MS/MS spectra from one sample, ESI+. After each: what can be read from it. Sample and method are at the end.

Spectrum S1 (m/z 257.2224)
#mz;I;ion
58.066;4;
71.919;3;
100.112;26;C6H14N+ loss of C8H15NO2
140.068;7;
142.159;100;C9H20N+ loss of C5H9NO2
150.147;3;
155.879;3;
226.880;3;
257.223;63;precursor
Call: Ion C14H29N2O2+, likely [M+H]+ of C14H28N2O2; structure open. Estimated probability 0.70. tR 2.5 min.

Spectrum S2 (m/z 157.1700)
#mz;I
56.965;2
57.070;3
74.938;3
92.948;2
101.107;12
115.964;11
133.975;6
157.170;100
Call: Tentative composition C9H21N2+. This ion alone may not settle the call. tR 2.9 min.

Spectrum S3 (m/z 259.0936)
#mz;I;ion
58.929;3;
65.926;3;
128.053;84;C6H10NS+ loss of C5H9NOS
130.032;24;C5H8NOS+ loss of C6H11NS
172.025;99;C7H10NS2+ loss of C4H9NO
174.004;16;C6H8NOS2+ loss of C5H11N
241.901;3;
259.093;100;precursor
Call: Tentative composition C11H19N2OS2+. Estimated probability 0.51. tR 3.9 min.

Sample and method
Source given for the study: environmental samples
MS platform: Q Exactive
Method: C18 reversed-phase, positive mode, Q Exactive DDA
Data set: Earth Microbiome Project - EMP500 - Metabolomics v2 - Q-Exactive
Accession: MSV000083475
